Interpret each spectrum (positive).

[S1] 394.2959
**++++ [above 50% of base peak]** 345.1696 317.1749
**+++ [15-50%]** 285.1486 131.0858 [C10H11+] 253.1789 257.1541 303.1597 327.1591 119.0857 [C9H11+] 107.0859 [C8H11+] 133.1013 [C10H13+] 377.1934 221.1530 [C14H21O2+] 121.1012 [C9H13+] 93.0700 [C7H9+] 147.0807 [C10H11O+] 145.1015 [C11H13+] 95.0856 [C7H11+] 105.0701 [C8H9+] 81.0702 [C6H9+] 253.1230 171.1169 [C13H15+]
ID: C23H40NO4+; most likely C23H36O4 as [M+NH4]+. No structure assigned. Estimated probability 0.83. Eluted at 10.1 min.

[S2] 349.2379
**++++ [above 50% of base peak]** 93.0701 [C7H9+] 129.0548 [C6H9O3+] 81.0702 [C6H9+] 107.0856 [C8H11+] 131.0858 [C10H11+] 119.0858 [C9H11+] 101.0599 [C5H9O2+] 79.0546 [C6H7+] 151.0755 [C9H11O2+] 105.0702 [C8H9+] 95.0856 [C7H11+] 91.0545 [C7H7+] 145.1015 [C11H13+] 133.1016 [C10H13+] 186.1570 143.0857 [C11H11+]
**+++ [15-50%]** 135.0805 [C9H11O+] 130.0581 183.1174 [C14H15+] 157.1017 [C12H13+] 171.1169 [C13H15+] 117.0702 [C9H9+]
ID: C21H33O4+; most likely C21H32O4 as [M+H]+. No structure assigned. Estimated probability 0.77. Eluted at 10.2 min.

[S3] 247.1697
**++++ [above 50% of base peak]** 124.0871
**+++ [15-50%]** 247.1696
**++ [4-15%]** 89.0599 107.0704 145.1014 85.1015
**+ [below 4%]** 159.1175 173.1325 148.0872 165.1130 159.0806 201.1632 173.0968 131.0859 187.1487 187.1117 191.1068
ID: Composition C16H23O2+; not identified further. Eluted at 10.3 min.

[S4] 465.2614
**++++ [above 50% of base peak]** 311.2585 [C19H35O3+]
**+++ [15-50%]** 155.0106 [C3H8O5P+] 95.0857 [C7H11+] 81.0702 [C6H9+] 93.0701 [C7H9+] 121.1012 [C9H13+] 447.2500 [C22H40O7P+ loss of H2O]
**++ [4-15%]** 98.9846 [H4O4P+] 107.0856 [C8H11+] 135.1172 [C10H15+] 109.1013 [C8H13+] 91.0542 [C7H7+] 83.0857 [C6H11+] 131.0858 [C10H11+] 105.0699 [C8H9+] 79.0545 [C6H7+] 133.1013 [C10H13+] 119.0858 [C9H11+] 149.0963 [C10H13O+] 97.1014 [C7H13+] 123.0807 [C8H11O+] 172.0861
ID: Tentative composition C22H42O8P+. Class: Glycerophospholipids. A better scan would help confirm this. Estimated probability 0.79. Eluted at 10.4 min.

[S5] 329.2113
**++++ [above 50% of base peak]** 101.0599 [C5H9O2+] 129.0184 129.0548 [C6H9O3+]
**+++ [15-50%]** 157.0134 139.0027 185.0811 97.0649 [C6H9O+]
**++ [4-15%]** 149.0964 [C10H13O+] 129.0691 [C10H9+] 185.1329 [C14H17+] 91.0543 [C7H7+] 143.0858 [C11H11+] 177.0912 [C11H13O2+] 117.0701 [C9H9+] 105.0701 [C8H9+] 79.0546 [C6H7+] 329.2111 [C21H29O3+ (precursor)] 93.0701 [C7H9+] 111.0078 [C5H3O3+] 297.1847 [C20H25O2+ loss of CH4O] 95.0856 [C7H11+] 107.0491 [C7H7O+]
ID: A weak lead: FA 20:7;O methyl ester, C21H28O3, [M+H]+. Estimated probability 0.55. Eluted at 10.7 min.

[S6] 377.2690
**++++ [above 50% of base peak]** 345.2433 [C22H33O3+ loss of CH4O]
**+++ [15-50%]** 377.2689 [C23H37O4+ (precursor)]
**++ [4-15%]** 317.2471 [C21H33O2+ loss of C2H4O2] 315.0358 314.9951 315.0710 315.1010 314.9438 83.0492 [C5H7O+] 152.8268 81.0701 [C6H9+]
ID: Tentative composition C23H37O4+. Estimated probability 0.85. Eluted at 11.2 min.
Ranked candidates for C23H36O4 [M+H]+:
- 0.08 COC(=O)C1(C)CC(CC=C(C)C)C(C)(C)C(CC=C(C)C)(C(C)=O)C1=O
- 0.03 methyl 3-(14-methoxy-14-oxotetradecyl)benzoate, COC(=O)CCCCCCCCCCCCCc1cccc(C(=O)OC)c1
- 0.89 none of these

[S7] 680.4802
**++++ [above 50% of base peak]** 495.2666 [C30H40O4P+] 439.2036 [C26H32O4P+]
**+++ [15-50%]** 551.3294 [C34H48O4P+] 607.3920 [C38H56O4P+ loss of C4H11N] 383.1418 [C22H24O4P+] 663.4538 [C42H64O4P+ loss of NH3]
**++ [4-15%]** 327.0782 [C18H16O4P+] 91.8909
**+ [below 4%]** 607.3000
ID: Likely Tris(2,4-di-tert-butylphenyl)phosphate, CC(C)(C)c1ccc(OP(=O)(Oc2ccc(C(C)(C)C)cc2C(C)(C)C)Oc2ccc(C(C)(C)C)cc2C(C)(C)C)c(C(C)(C)C)c1 (C42H63O4P, [M+NH4]+). Class: Organic phosphoric acids and derivatives. Estimated probability 0.84. Eluted at 12.4 min.
Ranked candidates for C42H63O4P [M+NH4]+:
- 0.84 Tris(2,4-di-tert-butylphenyl)phosphate, CC(C)(C)c1ccc(OP(=O)(Oc2ccc(C(C)(C)C)cc2C(C)(C)C)Oc2ccc(C(C)(C)C)cc2C(C)(C)C)c(C(C)(C)C)c1
- 0.16 none of these

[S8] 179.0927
**++++ [above 50% of base peak]** 137.0823 [C6H9N4+ loss of C2H2O]
**+++ [15-50%]** 95.0605 [C5H7N2+ loss of C3H4N2O] 179.0931 [C8H11N4O+ (precursor)] 97.0398 [C4H5N2O+ loss of C4H6N2]
**++ [4-15%]** 120.0557 [C6H6N3+ loss of C2H5NO]
**+ [below 4%]** 138.0664 110.0716 96.0555 162.0860 138.1028 161.0825
ID: C8H11N4O+; most likely C8H10N4O as [M+H]+. No structure assigned. Estimated probability 0.81. Eluted at 12.7 min.

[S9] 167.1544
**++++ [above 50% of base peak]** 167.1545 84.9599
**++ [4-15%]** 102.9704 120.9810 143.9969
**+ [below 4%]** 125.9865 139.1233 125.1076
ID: Tentative composition C10H19N2+. The call may need more than this one scan. Eluted at 13.3 min.

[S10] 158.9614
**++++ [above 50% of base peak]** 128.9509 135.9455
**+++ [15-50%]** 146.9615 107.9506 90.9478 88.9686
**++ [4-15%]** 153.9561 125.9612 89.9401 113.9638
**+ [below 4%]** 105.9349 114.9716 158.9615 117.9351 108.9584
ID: Reads as inorganic or metal-containing ion. Estimated probability 0.80. Eluted at 13.3 min.

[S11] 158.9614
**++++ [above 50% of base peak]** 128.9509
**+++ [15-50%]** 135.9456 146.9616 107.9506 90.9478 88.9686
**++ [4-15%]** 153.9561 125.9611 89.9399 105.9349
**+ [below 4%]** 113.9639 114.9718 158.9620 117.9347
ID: Reads as inorganic or metal-containing ion. Estimated probability 0.80. Eluted at 13.4 min.

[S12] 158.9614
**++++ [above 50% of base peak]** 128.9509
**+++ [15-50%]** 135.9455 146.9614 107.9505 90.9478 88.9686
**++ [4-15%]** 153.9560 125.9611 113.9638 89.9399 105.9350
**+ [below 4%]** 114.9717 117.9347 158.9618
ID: Reads as inorganic or metal-containing ion. Estimated probability 0.80. Eluted at 13.4 min.

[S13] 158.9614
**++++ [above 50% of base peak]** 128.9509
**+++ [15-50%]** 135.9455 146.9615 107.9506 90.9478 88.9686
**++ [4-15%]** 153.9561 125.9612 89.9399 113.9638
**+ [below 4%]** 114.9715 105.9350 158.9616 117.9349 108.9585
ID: Reads as inorganic or metal-containing ion. Estimated probability 0.80. Eluted at 13.6 min.

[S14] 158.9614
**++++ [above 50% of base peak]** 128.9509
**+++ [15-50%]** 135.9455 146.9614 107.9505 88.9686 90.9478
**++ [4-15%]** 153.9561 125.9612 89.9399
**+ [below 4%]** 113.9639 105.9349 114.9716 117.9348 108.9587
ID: Reads as inorganic or metal-containing ion. Estimated probability 0.80. Eluted at 13.7 min.

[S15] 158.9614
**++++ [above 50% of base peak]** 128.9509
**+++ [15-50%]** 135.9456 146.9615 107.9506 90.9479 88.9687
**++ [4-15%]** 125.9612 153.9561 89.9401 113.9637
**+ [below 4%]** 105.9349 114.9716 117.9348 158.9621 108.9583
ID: Reads as inorganic or metal-containing ion. Estimated probability 0.80. Eluted at 13.8 min.

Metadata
Source given for the study: Ocean Environmental Samples
Mass spectrometer: Q Exactive
This injection: method: Q Exactive
Data set: 220420 EcoHABMBARI0421 EnvMetabOrbi
